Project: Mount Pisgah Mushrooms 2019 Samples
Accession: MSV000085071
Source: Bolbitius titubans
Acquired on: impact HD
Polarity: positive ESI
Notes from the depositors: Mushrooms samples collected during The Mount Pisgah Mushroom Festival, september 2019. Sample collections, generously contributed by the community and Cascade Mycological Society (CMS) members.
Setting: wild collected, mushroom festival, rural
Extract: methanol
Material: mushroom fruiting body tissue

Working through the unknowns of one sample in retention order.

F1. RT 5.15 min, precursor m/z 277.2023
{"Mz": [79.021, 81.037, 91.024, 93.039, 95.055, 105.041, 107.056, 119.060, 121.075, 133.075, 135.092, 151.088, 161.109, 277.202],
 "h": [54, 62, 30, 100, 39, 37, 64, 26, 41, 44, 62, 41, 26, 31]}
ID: By mass alone: 135.092 C8H11N2+, 133.075 C8H9N2+, 119.060 C7H7N2+.

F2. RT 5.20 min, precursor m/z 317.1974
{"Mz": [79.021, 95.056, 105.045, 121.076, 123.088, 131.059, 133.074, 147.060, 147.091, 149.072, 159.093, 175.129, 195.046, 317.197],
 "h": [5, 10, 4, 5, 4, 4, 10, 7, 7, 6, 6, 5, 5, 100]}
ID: By mass alone: 147.091 C9H11N2+, 121.076 C7H9N2+, 105.045 C6H5N2+.

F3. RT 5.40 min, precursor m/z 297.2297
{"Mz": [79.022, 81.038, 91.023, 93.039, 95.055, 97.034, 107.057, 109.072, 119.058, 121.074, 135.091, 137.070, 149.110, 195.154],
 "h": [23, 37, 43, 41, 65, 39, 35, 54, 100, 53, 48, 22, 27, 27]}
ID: By mass alone: 135.091 C8H11N2+.

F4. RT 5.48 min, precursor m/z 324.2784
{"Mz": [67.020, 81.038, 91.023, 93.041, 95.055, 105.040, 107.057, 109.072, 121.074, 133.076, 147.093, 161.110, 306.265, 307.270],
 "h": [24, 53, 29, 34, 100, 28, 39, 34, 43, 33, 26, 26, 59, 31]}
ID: Unknown.

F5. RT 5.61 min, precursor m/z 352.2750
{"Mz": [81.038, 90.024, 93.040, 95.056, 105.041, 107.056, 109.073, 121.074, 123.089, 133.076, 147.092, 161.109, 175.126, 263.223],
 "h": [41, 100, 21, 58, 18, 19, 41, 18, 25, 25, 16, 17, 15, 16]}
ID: By mass alone: 147.092 C9H11N2+, 133.076 C8H9N2+.

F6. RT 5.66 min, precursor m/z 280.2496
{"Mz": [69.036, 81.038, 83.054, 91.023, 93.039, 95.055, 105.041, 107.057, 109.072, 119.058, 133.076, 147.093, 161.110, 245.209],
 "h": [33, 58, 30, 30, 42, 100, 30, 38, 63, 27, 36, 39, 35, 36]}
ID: Unknown.

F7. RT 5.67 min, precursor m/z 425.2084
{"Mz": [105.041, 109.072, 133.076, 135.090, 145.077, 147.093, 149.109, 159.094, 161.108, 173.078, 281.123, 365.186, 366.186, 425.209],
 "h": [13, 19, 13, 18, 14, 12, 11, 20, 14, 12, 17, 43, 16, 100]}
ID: Mass differences fit C2H4O2 to 365.186. By mass alone: 161.108 C10H13N2+, 133.076 C8H9N2+.

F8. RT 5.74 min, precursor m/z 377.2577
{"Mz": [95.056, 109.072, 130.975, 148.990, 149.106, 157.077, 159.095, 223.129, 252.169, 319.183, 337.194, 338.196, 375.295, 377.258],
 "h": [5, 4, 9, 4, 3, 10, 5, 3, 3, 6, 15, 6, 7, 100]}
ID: No annotation.

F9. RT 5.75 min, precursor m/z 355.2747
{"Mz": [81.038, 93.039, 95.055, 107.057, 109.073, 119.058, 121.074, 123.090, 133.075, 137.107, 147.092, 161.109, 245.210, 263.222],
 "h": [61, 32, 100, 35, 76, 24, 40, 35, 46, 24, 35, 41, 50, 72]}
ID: By mass alone: 137.107 C8H13N2+, 133.075 C8H9N2+.

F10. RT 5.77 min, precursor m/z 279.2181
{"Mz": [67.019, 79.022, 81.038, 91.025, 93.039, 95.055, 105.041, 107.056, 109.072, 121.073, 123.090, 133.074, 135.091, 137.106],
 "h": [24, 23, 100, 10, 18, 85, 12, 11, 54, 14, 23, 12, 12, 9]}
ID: By mass alone: 135.091 C8H11N2+.

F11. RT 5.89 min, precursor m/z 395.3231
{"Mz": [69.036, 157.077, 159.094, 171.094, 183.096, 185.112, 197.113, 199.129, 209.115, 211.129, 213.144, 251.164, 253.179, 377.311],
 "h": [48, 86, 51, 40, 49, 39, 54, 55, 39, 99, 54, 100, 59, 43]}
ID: Mass differences fit H2O to 377.311.

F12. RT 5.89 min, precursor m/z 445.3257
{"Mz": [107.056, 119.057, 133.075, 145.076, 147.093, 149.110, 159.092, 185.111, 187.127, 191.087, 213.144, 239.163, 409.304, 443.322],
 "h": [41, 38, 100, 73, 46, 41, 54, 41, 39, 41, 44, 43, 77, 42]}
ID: Mass differences fit 2 H2O to 409.304. By mass alone: 145.076 C9H9N2+, 133.075 C8H9N2+.

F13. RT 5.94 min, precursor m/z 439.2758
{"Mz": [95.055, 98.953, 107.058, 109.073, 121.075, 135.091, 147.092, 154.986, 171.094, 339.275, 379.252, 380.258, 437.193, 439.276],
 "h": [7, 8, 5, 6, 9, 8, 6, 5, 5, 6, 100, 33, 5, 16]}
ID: By mass alone: 147.092 C9H11N2+, 135.091 C8H11N2+.

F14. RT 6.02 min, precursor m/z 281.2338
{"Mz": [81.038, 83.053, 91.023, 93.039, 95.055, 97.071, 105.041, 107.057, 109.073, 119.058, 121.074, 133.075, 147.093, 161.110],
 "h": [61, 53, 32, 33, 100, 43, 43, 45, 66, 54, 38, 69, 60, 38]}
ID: No annotation.

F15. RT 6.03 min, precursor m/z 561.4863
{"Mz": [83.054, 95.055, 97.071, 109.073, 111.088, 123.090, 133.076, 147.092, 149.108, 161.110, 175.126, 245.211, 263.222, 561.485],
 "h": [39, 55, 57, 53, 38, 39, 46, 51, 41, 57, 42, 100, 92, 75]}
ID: By mass alone: 133.076 C8H9N2+.

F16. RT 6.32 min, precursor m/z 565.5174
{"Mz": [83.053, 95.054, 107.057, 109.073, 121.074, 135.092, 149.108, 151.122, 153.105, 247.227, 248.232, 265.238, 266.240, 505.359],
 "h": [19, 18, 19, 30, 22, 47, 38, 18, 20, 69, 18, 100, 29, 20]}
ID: By mass alone: 151.122 C9H15N2+, 135.092 C8H11N2+.

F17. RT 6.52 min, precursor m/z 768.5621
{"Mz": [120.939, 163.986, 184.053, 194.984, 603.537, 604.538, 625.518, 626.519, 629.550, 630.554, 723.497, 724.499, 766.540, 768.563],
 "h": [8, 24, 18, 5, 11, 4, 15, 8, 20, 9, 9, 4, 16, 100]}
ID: Tentative composition C43H78NO10+. A better scan would help confirm this.

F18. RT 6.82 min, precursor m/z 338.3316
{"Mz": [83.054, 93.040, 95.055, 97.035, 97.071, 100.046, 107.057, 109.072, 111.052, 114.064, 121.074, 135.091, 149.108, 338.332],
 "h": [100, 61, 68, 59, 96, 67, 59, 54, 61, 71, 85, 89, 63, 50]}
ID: By mass alone: 135.091 C8H11N2+.

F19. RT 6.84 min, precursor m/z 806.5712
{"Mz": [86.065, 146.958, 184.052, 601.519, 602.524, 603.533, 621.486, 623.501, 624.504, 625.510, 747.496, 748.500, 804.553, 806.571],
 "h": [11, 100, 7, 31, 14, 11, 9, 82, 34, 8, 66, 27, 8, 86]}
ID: Tentative composition C46H81NO8P+. Estimated probability 0.67.
Peaks:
  m/z 601.519 C39H69O4+
  m/z 603.533 C39H71O4+
  m/z 747.496 C43H72O8P+
  m/z 806.571 C46H81NO8P+ (precursor)

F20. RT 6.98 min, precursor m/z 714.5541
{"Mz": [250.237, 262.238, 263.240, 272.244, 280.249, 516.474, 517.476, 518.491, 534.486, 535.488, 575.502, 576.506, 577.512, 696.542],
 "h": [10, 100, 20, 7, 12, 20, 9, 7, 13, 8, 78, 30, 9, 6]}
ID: Tentatively the lipid HexCer 34:2;O3 (C40H75NO9, [M+H]+). Estimated probability 0.52.
Peaks:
  m/z 262.238 C14H32NO3+
  m/z 518.491 C34H64NO2+
  m/z 534.486 C34H64NO3+
  m/z 535.488 C38H63O+
  m/z 575.502 C37H67O4+
  m/z 696.542 C40H74NO8+

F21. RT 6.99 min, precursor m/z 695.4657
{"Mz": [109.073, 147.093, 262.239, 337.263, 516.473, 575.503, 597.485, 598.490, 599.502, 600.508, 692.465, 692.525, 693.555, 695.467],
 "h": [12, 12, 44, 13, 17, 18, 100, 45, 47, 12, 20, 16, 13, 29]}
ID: Probably PA 34:2, C37H69O8P, as [M+Na]+. A better scan would help confirm this. Estimated probability 0.84.
Peaks:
  m/z 575.503 C35H68NaO4+
  m/z 597.485 C37H66NaO4+
  m/z 599.502 C37H68NaO4+
  m/z 695.467 C37H69NaO8P+ (precursor)

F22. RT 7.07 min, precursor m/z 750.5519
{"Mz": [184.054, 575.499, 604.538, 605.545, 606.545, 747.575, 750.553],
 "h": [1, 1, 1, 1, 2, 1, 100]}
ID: C41H77NNaO9+; most likely C41H77NO9 as [M+Na]+. No structure assigned. Likely class: Sphingolipids. A better scan would help confirm this. Estimated probability 0.84.
Peaks:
  m/z 575.499 C35H68NaO4+
  m/z 605.545 C37H74NaO4+
  m/z 750.553 C41H77NNaO9+ (precursor)

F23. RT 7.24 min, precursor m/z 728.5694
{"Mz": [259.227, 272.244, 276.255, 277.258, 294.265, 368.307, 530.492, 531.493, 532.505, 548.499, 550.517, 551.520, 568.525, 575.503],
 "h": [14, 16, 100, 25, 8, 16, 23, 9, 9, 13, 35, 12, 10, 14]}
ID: Tentative composition C41H78NO9+. A better scan would help confirm this.

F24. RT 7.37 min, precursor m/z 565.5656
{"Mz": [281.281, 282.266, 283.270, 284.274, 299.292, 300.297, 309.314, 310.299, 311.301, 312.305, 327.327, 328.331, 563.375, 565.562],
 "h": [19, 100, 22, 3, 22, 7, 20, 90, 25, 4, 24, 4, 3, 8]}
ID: Tentative formulas, best first: C36H73N2O2+ (43% of fragment height).

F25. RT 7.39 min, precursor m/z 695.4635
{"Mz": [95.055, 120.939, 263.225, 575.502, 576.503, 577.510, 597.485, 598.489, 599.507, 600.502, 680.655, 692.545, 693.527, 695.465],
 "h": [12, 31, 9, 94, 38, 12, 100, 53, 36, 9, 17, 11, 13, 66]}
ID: Probably PA 34:2, C37H69O8P, as [M+Na]+.

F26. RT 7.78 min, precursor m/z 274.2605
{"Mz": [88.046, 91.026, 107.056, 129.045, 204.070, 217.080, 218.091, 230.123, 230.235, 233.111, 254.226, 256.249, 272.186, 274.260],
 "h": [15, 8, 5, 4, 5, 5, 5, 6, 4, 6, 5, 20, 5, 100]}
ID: Mass differences fit H2O to 256.249.

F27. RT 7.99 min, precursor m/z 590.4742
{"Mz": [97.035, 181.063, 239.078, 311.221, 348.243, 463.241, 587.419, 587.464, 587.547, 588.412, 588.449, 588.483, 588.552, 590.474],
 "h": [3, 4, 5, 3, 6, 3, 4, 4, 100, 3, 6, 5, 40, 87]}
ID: Tentative composition C34H65NNaO5+. Some main peaks are unassigned, so the spectrum may be mixed.

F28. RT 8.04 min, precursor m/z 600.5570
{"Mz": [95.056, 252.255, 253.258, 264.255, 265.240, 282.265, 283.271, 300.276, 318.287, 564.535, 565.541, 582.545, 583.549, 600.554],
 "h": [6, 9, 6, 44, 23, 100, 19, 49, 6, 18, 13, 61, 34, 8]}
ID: Mass differences fit H2O to 582.545, 2 H2O to 564.535.

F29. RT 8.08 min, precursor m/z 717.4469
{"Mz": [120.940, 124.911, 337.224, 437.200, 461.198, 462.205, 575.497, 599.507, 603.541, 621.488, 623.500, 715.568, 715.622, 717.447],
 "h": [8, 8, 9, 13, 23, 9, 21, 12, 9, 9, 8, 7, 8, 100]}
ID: Tentative composition C39H67NaO8P+. A better scan would help confirm this.
